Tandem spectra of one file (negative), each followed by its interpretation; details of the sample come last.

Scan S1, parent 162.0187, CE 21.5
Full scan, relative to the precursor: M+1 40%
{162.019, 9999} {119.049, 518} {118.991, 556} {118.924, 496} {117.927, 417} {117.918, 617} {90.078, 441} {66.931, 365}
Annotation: Likely inorganic or metal-containing ion. A better scan would help confirm this. Retention 14.4 min.

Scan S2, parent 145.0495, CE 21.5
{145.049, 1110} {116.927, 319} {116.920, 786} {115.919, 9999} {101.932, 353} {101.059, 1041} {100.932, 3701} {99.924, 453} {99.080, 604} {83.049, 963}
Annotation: Likely inorganic or metal-containing ion. The spectrum may be mixed. Retention 14.4 min.

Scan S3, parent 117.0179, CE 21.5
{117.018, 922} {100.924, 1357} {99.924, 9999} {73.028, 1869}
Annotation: Likely inorganic or metal-containing ion. The spectrum may be mixed. Retention 14.4 min.

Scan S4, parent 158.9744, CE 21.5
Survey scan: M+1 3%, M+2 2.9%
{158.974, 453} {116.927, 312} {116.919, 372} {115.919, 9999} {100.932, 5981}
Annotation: Likely inorganic or metal-containing ion. Retention 14.4 min.

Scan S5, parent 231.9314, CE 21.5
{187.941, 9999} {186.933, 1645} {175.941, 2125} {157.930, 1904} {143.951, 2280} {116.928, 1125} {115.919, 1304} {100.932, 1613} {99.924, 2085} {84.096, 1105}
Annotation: Likely inorganic or metal-containing ion. Retention 14.4 min.

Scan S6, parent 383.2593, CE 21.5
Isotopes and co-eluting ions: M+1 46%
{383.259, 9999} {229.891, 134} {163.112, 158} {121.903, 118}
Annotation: Ion formula probably C25H35O3-. Retention 14.5 min.

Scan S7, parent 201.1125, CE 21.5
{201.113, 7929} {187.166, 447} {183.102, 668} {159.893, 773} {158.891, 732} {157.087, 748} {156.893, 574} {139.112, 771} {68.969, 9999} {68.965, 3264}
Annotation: Ion formula probably C10H17O4-. A better scan would help confirm this. Some main peaks are unassigned, so the spectrum may be mixed. The spectrum may be mixed. Retention 14.5 min.

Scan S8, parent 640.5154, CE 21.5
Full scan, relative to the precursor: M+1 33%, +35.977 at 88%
{547.128, 392} {453.496, 445} {288.323, 435} {281.249, 9999}[C18H33O2-] {280.719, 368} {227.201, 5195}[C14H27O2-] {212.871, 333} {208.903, 392} {96.918, 338}
Annotation: Ion formula probably C37H70NO7-. Retention 14.5 min.

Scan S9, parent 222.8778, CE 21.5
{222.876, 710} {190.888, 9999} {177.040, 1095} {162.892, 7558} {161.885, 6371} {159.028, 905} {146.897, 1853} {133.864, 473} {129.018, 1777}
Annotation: Likely inorganic or metal-containing ion. Retention 14.5 min.

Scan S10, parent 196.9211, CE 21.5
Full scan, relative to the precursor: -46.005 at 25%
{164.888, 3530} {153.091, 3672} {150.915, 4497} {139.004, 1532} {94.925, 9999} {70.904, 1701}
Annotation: Likely inorganic or metal-containing ion. Retention 14.5 min.

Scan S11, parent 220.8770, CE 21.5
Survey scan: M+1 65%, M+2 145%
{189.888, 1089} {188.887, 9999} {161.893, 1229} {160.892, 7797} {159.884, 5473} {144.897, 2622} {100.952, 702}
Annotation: Likely inorganic or metal-containing ion. Retention 14.5 min.

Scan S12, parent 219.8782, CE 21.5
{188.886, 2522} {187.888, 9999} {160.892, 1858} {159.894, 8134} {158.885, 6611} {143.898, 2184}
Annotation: Likely inorganic or metal-containing ion. Retention 14.5 min.

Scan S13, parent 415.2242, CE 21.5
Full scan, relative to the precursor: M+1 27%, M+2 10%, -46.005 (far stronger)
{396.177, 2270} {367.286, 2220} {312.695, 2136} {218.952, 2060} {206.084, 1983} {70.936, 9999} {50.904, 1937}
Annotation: Ion formula probably C23H31N2O5-. This ion alone may not settle the call. Some main peaks are unassigned, so the spectrum may be mixed. Retention 14.5 min.

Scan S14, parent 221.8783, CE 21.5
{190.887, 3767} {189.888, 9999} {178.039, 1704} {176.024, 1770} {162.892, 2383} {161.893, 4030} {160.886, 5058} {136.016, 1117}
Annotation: Likely inorganic or metal-containing ion. Retention 14.5 min.

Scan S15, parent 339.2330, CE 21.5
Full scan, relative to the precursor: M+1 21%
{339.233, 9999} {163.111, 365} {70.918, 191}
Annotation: Ion formula C23H31O2-; adduct and structure open. A better scan would help confirm this. Retention 14.5 min.

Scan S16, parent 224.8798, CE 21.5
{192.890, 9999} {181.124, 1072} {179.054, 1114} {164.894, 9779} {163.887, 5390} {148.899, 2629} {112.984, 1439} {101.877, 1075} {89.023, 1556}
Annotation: Likely inorganic or metal-containing ion. The spectrum may be mixed. Retention 14.6 min.

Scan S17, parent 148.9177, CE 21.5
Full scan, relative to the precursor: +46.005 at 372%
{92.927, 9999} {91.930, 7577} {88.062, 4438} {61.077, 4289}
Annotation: Likely inorganic or metal-containing ion. A better scan would help confirm this. Retention 14.6 min.

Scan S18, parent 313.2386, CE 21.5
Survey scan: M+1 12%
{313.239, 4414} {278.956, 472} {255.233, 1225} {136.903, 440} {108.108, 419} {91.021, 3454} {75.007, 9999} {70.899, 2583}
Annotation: C18H33O4-; most likely C18H34O4 as [M-H]-. No structure assigned. Retention 14.6 min.

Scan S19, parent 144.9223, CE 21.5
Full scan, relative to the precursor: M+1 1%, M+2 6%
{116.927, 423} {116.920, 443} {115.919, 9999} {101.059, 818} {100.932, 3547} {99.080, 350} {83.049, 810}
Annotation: Likely inorganic or metal-containing ion. Retention 14.6 min.

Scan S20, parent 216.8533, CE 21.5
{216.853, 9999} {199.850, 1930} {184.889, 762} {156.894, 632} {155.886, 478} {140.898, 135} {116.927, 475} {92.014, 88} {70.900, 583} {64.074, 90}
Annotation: Likely inorganic or metal-containing ion. Retention 14.6 min.

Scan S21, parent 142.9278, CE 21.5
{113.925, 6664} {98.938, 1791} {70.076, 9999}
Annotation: Likely inorganic or metal-containing ion. The spectrum may be mixed. Retention 14.6 min.

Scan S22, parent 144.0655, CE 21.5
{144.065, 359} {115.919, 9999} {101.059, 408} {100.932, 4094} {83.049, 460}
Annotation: Likely inorganic or metal-containing ion. Retention 14.6 min.

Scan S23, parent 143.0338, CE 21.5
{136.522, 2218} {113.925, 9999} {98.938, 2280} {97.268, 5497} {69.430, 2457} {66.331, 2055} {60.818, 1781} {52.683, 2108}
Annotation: Likely inorganic or metal-containing ion. The spectrum may be mixed. Retention 14.6 min.

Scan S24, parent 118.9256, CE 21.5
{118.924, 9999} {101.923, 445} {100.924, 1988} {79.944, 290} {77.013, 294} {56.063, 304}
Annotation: Likely inorganic or metal-containing ion. The spectrum may be mixed. Retention 14.7 min.

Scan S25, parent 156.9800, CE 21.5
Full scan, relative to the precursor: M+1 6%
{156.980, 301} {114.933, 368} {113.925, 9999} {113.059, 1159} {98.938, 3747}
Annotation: Likely inorganic or metal-containing ion. Retention 14.7 min.

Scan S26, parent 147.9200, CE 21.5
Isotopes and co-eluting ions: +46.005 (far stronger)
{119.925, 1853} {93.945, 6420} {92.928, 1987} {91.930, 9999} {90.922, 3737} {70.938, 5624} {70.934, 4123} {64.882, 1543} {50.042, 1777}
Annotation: Likely inorganic or metal-containing ion. Retention 14.7 min.

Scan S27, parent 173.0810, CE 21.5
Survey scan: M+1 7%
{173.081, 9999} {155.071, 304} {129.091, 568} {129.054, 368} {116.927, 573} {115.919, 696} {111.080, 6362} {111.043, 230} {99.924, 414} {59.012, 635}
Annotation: Likely inorganic or metal-containing ion. A better scan would help confirm this. Retention 14.7 min.

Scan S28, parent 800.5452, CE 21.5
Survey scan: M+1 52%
{800.545, 9999}[C43H79NO10P- (precursor)] {761.640, 385} {754.497, 373} {538.315, 448}[C25H49NO9P-] {293.248, 372}[C19H33O2-] {279.233, 8881}[C18H31O2-] {269.249, 2558}[C17H33O2-] {88.951, 555} {88.012, 299}
Annotation: Likely the lipid PS 37:2 (C43H80NO10P, [M-H]-). Retention 14.7 min.

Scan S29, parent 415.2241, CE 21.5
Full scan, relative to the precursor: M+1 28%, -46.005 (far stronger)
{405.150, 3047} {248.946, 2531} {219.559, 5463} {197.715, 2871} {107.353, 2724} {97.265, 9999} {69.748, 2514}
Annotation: Ion formula probably C23H31N2O5-. This ion alone may not settle the call. Some main peaks are unassigned, so the spectrum may be mixed. Retention 14.7 min.

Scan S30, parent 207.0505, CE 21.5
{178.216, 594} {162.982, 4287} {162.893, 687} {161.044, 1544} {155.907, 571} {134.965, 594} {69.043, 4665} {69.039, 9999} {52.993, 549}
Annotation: Likely inorganic or metal-containing ion. A better scan would help confirm this. The spectrum may be mixed. Retention 14.8 min.

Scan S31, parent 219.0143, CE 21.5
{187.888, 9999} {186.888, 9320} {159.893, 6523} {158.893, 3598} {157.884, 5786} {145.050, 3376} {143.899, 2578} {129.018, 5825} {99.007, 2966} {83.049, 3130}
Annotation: Likely inorganic or metal-containing ion. Retention 14.8 min.

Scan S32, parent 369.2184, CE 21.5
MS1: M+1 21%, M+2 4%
{295.976, 1628} {295.181, 9999}[C19H23N2O- loss of C3H6O2] {290.119, 1703} {284.933, 1426} {255.103, 1577}[C16H15O3- loss of C6H14N2] {235.052, 2524} {233.166, 7099}[C14H21N2O- loss of C8H8O2] {186.838, 1380} {159.205, 1233} {75.007, 1362}
Annotation: Ion formula C22H29N2O3-; adduct and structure open. A better scan would help confirm this. Retention 14.8 min.

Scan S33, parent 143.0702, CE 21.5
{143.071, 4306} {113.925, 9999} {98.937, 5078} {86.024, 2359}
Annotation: Likely inorganic or metal-containing ion. A better scan would help confirm this. The spectrum may be mixed. Retention 14.9 min.

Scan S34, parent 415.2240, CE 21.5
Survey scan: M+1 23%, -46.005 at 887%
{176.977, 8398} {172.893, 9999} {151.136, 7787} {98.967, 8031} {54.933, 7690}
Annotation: Ion formula probably C23H31N2O5-. Some main peaks are unassigned, so the spectrum may be mixed. Retention 14.9 min.

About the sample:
Organism or sample type: Solanum lycopersicum
Acquired on: Thermo Q Exactive Plus Orbitrap
Strain: Moneymaker
Extract: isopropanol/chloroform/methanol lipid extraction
Treatment: hypoxia (48 h waterlogging)
Method: C30 reversed phase, negative mode
Material: roots
This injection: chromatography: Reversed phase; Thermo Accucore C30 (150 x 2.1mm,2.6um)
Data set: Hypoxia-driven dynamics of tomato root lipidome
